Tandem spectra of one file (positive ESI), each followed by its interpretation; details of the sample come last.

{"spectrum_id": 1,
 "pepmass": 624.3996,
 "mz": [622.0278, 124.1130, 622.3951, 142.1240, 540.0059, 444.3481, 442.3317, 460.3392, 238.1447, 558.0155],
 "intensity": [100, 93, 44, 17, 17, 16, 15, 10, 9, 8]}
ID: Low-mass fragments fit 124.1130 C8H14N+. It comes off at 226 s.

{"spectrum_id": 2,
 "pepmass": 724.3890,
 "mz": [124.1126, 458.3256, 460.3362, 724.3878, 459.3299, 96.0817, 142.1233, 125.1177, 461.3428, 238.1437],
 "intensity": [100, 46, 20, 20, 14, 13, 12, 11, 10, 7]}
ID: Tentative composition C37H58NO13+. It comes off at 200 s.
Fragment ions: 724.3878 C37H58NO13+ (precursor); 461.3428 C32H45O2+; 458.3256 C28H44NO4+; 238.1437 C13H20NO3+; 142.1233 C8H16NO+; 124.1126 C8H14N+; 96.0817 C6H10N+

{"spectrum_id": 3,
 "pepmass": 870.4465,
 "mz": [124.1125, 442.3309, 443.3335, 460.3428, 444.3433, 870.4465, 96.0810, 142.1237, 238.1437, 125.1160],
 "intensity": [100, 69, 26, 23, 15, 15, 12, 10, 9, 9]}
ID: Low-mass fragments fit 142.1237 C8H16NO+, 124.1125 C8H14N+, 96.0810 C6H10N+. It comes off at 222 s.

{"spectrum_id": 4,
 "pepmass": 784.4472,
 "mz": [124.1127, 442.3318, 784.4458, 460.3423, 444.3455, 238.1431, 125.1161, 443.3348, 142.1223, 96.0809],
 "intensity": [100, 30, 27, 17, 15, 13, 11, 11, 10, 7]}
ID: Losses from the precursor: C12H20O10 to 460.3423. Low-mass fragments fit 124.1127 C8H14N+, 96.0809 C6H10N+. It comes off at 216 s.

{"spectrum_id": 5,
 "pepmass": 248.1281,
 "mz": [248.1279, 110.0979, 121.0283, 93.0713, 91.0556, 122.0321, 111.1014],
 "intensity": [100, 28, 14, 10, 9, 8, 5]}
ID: Ion formula C14H18NO3+; adduct and structure open. This scan alone may not settle the call. It comes off at 126 s.

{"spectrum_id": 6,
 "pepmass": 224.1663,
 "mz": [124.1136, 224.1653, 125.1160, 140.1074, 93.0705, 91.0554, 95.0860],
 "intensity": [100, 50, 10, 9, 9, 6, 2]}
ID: Low-mass fragments fit 93.0705 C7H9+, 91.0554 C7H7+. It comes off at 174 s.

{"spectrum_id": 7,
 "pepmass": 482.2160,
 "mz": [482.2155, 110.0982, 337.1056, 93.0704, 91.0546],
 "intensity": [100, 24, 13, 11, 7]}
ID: Ion formula C27H32NO7+; adduct and structure open. This scan alone may not settle the call. It comes off at 197 s.
Fragment ions: 482.2155 C27H32NO7+ (precursor); 337.1056 C20H17O5+; 93.0704 C7H9+; 91.0546 C7H7+

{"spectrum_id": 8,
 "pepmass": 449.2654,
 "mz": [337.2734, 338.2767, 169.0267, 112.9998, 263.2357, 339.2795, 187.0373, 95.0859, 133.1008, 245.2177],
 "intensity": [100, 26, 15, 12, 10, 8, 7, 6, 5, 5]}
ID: [M+H]+ of C22H41O7P; a weak lead is CCCCCC=CCC=CCCCCCCCC(=O)OCC(O)COP(=O)(O)OC or something close to it. Class: Glycerophospholipids. It comes off at 374 s.
Fragment ions: 337.2734 C21H37O3+; 263.2357 C18H31O+; 187.0373 C4H12O6P+; 169.0267 C4H10O5P+; 133.1008 C10H13+; 112.9998 CH6O4P+; 95.0859 C7H11+
Candidates for C22H41O7P [M+H]+, with the chance of each: CCCCCC=CCC=CCCCCCCCC(=O)OCC(O)COP(=O)(O)OC (60%); CCCCCC=CCC=CCCCCCCCC(=O)OC(CO)COP(=O)(O)OC (in silico) (4%); none of these (36%)

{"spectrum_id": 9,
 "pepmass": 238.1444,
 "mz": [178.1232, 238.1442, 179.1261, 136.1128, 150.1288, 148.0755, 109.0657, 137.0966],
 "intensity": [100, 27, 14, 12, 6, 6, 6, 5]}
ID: Likely formula C13H19NO3 ([M+H]+, ion C13H20NO3+). It comes off at 260 s.
Fragment ions: 238.1442 C13H20NO3+ (precursor); 178.1232 C11H16NO+ (C2H4O2 lost); 150.1288 C10H16N+ (C3H4O3 lost); 148.0755 C9H10NO+ (C4H10O2 lost); 137.0966 C9H13O+; 136.1128 C9H14N+; 109.0657 C7H9O+

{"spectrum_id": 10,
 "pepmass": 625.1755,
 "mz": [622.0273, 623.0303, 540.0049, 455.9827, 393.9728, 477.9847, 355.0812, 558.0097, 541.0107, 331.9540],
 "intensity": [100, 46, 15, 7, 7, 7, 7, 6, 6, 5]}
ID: Ion formula C28H33O16+; adduct and structure open. Much of the strong signal is not assigned to this ion. It comes off at 151 s.

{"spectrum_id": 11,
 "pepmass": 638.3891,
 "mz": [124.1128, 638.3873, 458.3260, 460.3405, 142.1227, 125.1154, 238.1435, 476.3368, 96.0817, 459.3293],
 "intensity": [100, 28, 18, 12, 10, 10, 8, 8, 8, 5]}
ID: Losses from the precursor: C6H12O6 to 458.3260. Low-mass fragments fit 124.1128 C8H14N+, 96.0817 C6H10N+. Ranked ion formulas (unconfirmed): C34H56NO10+, score 0.19. It comes off at 196 s.

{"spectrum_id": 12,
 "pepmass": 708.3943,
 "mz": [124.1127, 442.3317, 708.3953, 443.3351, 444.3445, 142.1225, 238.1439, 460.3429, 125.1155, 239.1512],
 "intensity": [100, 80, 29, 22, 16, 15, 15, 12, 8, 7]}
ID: Tentative composition C37H58NO12+. It comes off at 234 s.
Fragment ions: 708.3953 C37H58NO12+ (precursor); 460.3429 C28H46NO4+; 442.3317 C28H44NO3+; 238.1439 C13H20NO3+; 142.1225 C8H16NO+; 124.1127 C8H14N+

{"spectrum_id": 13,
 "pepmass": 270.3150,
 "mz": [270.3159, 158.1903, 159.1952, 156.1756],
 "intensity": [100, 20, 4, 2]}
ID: Likely Dimethyldioctylammonium, CCCCCCCC[N+](C)(C)CCCCCCCC (C18H40N, [M]+). It comes off at 326 s.
Fragment ions: 270.3159 C18H40N+ (precursor); 158.1903 C10H24N+; 156.1756 C10H22N+
Candidates for C18H40N [M]+, with the chance of each: Dimethyldioctylammonium, CCCCCCCC[N+](C)(C)CCCCCCCC (83%); none of these (17%)

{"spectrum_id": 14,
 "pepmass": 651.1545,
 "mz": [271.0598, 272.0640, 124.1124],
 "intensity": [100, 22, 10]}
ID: [M+H]+ of C29H30O17; a weak lead is Malonylapiin, O=C(O)CC(=O)OCC1OC(Oc2cc(O)c3c(=O)cc(-c4ccc(O)cc4)oc3c2)C(OC2OCC(O)(CO)C2O)C(O)C1O or something close to it. Class: Flavonoids. It comes off at 199 s.
Fragment ions: 271.0598 C15H11O5+
Candidates, with the chance of each: Malonylapiin, O=C(O)CC(=O)OCC1OC(Oc2cc(O)c3c(=O)cc(-c4ccc(O)cc4)oc3c2)C(OC2OCC(O)(CO)C2O)C(O)C1O as [M+H]+ (24%); O=C(O)CC(=O)OCC1OC(Oc2cc3c(O)cc(O)cc3[o+]c2-c2ccc(O)cc2)C(OC2OCC(O)C(O)C2O)C(O)C1O as [M]+ (6%); none of these (70%)

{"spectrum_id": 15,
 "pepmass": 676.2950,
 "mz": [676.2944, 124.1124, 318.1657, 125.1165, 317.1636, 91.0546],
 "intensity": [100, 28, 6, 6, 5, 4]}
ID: Low-mass fragments fit 124.1124 C8H14N+, 91.0546 C7H7+. Often a marker: 91.0546 (benzyl or tropylium); isomers are possible. Ranked ion formulas (unconfirmed): C34H46NO13+, score 0.11. It comes off at 154 s.

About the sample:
Source: Capsicum annuum
MS platform: maXis
This injection: material: stem; method: maXis QTOF, C18, positive mode
Dataset: 3D Nightshade MaXis
Repository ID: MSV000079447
